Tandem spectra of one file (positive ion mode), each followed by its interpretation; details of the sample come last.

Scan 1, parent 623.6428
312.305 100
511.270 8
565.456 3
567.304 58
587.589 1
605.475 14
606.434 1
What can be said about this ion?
Best ion formula, uncertain: C40H83N2O2+. This scan alone may not settle the call. Retention time: 881 s.

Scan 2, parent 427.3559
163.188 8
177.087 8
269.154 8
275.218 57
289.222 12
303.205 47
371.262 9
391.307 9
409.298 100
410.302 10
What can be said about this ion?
Ion formula C29H47O2+; adduct and structure open. This scan alone may not settle the call. Some main peaks are unassigned, so the spectrum may be mixed. Retention time: 882 s.

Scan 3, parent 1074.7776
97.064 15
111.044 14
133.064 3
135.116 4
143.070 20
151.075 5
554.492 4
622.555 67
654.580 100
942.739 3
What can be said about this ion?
Small ions: 143.070 C7H11O3+, 111.044 C6H7O2+. No formula scored well. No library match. Retention time: 884 s.

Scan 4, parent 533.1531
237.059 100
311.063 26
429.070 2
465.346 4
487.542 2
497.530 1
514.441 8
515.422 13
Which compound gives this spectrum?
Ranked ion formulas (unconfirmed): C28H25N2O9+ (score 0.15, explains 60%). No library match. Retention time: 889 s.

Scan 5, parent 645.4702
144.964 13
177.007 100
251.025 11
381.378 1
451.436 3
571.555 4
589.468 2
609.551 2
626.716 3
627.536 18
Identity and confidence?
Best ion formula, uncertain: C39H65O7+. This scan alone may not settle the call. Some main peaks are unassigned, so the spectrum may be mixed. Retention time: 894 s.

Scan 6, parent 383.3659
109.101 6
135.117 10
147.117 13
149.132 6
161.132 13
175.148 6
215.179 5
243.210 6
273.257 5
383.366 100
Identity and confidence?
Ion formula C28H47+; adduct and structure open. Likely class: Steroids and steroid derivatives. Estimated probability 1.00. Retention time: 905 s.
Ranked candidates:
Campesterol, CC(C)C(C)CCC(C)C1CCC2C3CC=C4CC(O)CCC4(C)C3CCC12C as [M+H-H2O]+ 0.30
6alpha-hydroxycampestanol, CC(C)C(C)CCC(C)C1CCC2C3CC(O)C4CC(O)CCC4(C)C3CCC12C as [M+H-2H2O]+ 0.04
not listed 0.66
Annotated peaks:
109.101 = C8H13+
135.117 = C10H15+
147.117 = C11H15+
149.132 = C11H17+
161.132 = C12H17+
175.148 = C13H19+
215.179 = C16H23+
243.210 = C18H27+
273.257 = C20H33+
383.366 = C28H47+ precursor

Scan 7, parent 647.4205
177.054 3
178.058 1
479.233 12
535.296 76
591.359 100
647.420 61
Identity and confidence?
Mass differences fit C4H8 to 591.359. Ranked ion formulas (unconfirmed): C30H63O14+ (score 0.52, explains 95%). The first would be C30H62O14 as [M+H]+. If C30H63O14+: fragments: 591.359 C26H55O14+, 535.296 C22H47O14+, 479.233 C18H39O14+. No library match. Retention time: 909 s.

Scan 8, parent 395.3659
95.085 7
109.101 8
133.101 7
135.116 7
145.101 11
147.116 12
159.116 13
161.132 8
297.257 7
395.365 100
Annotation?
Best ion formula, uncertain: C29H47+. Likely class: Steroids and steroid derivatives. Estimated probability 0.88. Retention time: 911 s.
Ranked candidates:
Ikshusterol, CCC(CCC(C)C1CCC2C3C(O)C=C4CC(O)CCC4(C)C3CCC12C)C(C)C as [M+H-2H2O]+ 0.19
Stigmast-4-ene-3,6-diol, CCC(CCC(C)C1CCC2C3CC(O)C4=CC(O)CCC4(C)C3CCC12C)C(C)C as [M+H-2H2O]+ 0.04
CCC(CCC(C)C1CCC2C3C=CC4=CC=CCC4(C)C3CCC12C)C(C)C as [M+H]+ 0.04
not listed 0.73
Annotated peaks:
95.085 = C7H11+
109.101 = C8H13+
133.101 = C10H13+
135.116 = C10H15+
145.101 = C11H13+
147.116 = C11H15+
159.116 = C12H15+
161.132 = C12H17+
297.257 = C22H33+ loss of C7H14
395.365 = C29H47+ precursor

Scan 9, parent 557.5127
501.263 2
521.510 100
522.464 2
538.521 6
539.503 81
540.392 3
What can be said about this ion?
Best ion formula, uncertain: C34H69O5+. Retention time: 921 s.

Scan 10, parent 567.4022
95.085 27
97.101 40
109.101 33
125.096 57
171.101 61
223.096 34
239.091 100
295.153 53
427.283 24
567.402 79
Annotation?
Likely formula C36H54O5 ([M+H]+, ion C36H55O5+). Likely class: Prenol lipids. Estimated probability 0.78. Retention time: 924 s.
Annotated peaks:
95.085 = C7H11+
97.101 = C7H13+
109.101 = C8H13+
125.096 = C8H13O+
171.101 = C9H15O3+
223.096 = C12H15O4+
239.091 = C12H15O5+
295.153 = C16H23O5+
427.283 = C27H39O4+
567.402 = C36H55O5+ precursor

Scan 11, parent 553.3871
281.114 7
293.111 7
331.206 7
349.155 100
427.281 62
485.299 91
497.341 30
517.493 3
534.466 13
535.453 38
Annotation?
Best ion formula, uncertain: C35H53O5+. This scan alone may not settle the call. Some main peaks are unassigned, so the spectrum may be mixed. Retention time: 928 s.

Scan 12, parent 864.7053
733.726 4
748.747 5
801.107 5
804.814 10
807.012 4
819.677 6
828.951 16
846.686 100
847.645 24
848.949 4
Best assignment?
Best ion formula, uncertain: C55H94NO6+. Retention time: 931 s.

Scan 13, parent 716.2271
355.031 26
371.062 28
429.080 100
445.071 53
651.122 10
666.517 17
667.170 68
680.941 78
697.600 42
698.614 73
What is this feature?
Likely siloxane background ion. This scan alone may not settle the call. Estimated probability 0.93. Retention time: 931 s.

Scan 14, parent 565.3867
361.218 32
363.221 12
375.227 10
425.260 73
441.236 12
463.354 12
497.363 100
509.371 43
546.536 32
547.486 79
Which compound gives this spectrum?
Best ion formula, uncertain: C36H53O5+. This scan alone may not settle the call. Some main peaks are unassigned, so the spectrum may be mixed. Retention time: 932 s.

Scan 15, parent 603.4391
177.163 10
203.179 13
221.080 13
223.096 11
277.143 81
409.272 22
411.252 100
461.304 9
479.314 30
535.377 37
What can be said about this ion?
Best ion formula, uncertain: C40H59O4+. Estimated probability 0.51. Retention time: 935 s.
Annotated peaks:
177.163 = C13H21+
203.179 = C15H23+
221.080 = C12H13O4+
223.096 = C12H15O4+
277.143 = C16H21O4+
409.272 = C27H37O3+
411.252 = C26H35O4+
461.304 = C31H41O3+
479.314 = C31H43O4+
535.377 = C35H51O4+ loss of C5H8

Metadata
Source given for the study: soil microbial community
MS platform: LTQ Orbitrap Velos Pro
Treatment: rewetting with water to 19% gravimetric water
Time: 90 min after wet-up
Material: arid grassland soil
Method: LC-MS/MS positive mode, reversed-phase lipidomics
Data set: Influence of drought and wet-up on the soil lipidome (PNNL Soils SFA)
